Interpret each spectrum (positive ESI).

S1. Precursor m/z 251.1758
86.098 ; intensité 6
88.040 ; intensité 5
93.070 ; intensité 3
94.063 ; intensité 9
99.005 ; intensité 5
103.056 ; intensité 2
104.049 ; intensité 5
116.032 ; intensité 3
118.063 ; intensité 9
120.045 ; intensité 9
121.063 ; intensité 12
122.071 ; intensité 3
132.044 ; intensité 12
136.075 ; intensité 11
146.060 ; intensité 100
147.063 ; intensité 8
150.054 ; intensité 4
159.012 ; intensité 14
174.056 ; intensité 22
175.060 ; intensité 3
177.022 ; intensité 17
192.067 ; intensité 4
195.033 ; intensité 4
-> Fragments with one fitting formula: 136.075 C8H10NO+, 104.049 C7H6N+. Retention 163 s.

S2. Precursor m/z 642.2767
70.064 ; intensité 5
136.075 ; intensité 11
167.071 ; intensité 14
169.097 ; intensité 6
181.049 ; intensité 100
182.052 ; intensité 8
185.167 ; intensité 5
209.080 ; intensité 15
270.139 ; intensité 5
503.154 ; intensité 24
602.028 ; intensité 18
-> Fragments with one fitting formula: 169.097 C8H13N2O2+, 167.071 C9H11O3+. Retention 224 s.

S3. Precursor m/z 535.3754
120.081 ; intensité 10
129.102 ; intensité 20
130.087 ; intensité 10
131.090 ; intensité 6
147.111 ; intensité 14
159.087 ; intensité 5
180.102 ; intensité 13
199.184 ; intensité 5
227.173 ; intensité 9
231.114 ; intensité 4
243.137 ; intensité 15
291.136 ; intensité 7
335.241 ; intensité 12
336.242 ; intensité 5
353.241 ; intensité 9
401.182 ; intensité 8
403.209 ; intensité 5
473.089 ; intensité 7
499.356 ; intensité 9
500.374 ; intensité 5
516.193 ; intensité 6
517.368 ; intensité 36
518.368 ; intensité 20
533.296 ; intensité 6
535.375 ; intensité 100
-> Tentative composition C30H51N2O6+. Retention 240 s.

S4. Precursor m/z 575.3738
126.022 ; intensité 16 [C2H8NO3S+]
148.002 ; intensité 24
159.118 ; intensité 7
213.162 ; intensité 6
227.178 ; intensité 9
241.197 ; intensité 7
250.112 ; intensité 7
253.196 ; intensité 6
254.198 ; intensité 4
255.204 ; intensité 4
269.190 ; intensité 4 [C19H25O+]
281.225 ; intensité 5 [C21H29+]
316.156 ; intensité 3
379.298 ; intensité 26
380.307 ; intensité 4
401.248 ; intensité 3
502.300 ; intensité 13
504.314 ; intensité 100 [C29H46NO4S+ (loss of H9NO3)]
505.319 ; intensité 17
506.310 ; intensité 11
522.322 ; intensité 13 [C29H48NO5S+ (loss of 2 H2O + NH3)]
523.327 ; intensité 10
524.280 ; intensité 7
526.296 ; intensité 31
544.295 ; intensité 4
-> [M+NH4]+ of C29H51NO7S; a weak lead is CC(CCCC(C)C1CCC2C3C(O)CC4CC(O)CCC4(C)C3CC(O)C12C)C(=O)NCCS(=O)(=O)O or something close to it. Class: Steroids and steroid derivatives. Retention 307 s.
Structure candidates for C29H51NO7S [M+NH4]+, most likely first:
  CC(CCCC(C)C1CCC2C3C(O)CC4CC(O)CCC4(C)C3CC(O)C12C)C(=O)NCCS(=O)(=O)O, p=26%
  CC(CCCC(C)C1CCC2C3C(O)CC4CC(O)CC(O)C4(C)C3CCC12C)C(=O)NCCS(=O)(=O)O, p=4%
  something else, p=70%

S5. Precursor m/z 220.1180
79.054 ; intensité 3
103.053 ; intensité 4
105.069 ; intensité 100 [C8H9+ (loss of CH9NO5)]
106.072 ; intensité 10
122.057 ; intensité 1
122.096 ; intensité 11 [C8H12N+ (loss of CH6O5)]
123.098 ; intensité 1
-> [M+H]+ of C9H17NO5, probably pantothenic acid, CC(C)(CO)C(O)C(=O)NCCC(=O)O. Class: Organooxygen compounds. Retention 39 s.
Structure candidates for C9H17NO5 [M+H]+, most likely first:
  pantothenic acid, CC(C)(CO)C(O)C(=O)NCCC(=O)O, p=77%
  something else, p=23%

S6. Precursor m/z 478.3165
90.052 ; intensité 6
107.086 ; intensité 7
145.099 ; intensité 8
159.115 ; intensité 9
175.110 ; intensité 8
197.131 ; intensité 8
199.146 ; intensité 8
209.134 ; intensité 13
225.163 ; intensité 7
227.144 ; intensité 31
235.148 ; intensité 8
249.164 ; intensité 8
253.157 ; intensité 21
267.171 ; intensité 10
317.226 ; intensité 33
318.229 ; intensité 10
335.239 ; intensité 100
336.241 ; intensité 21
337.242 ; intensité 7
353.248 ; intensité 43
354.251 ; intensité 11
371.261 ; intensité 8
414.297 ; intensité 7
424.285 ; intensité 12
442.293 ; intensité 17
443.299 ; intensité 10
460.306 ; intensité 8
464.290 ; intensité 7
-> Precursor loses 3 H2O to 424.285. Retention 275 s.

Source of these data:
Sample origin: Acinonyx jubatus
Mass spectrometer: maXis
Preparation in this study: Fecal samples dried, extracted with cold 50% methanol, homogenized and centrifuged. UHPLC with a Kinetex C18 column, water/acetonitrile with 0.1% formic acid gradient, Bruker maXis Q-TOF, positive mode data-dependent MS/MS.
Run details: material: feces; method: C18 UHPLC, maXis Q-TOF, positive mode; treatment: diet transition phase 3; extract: 50% methanol
Dataset: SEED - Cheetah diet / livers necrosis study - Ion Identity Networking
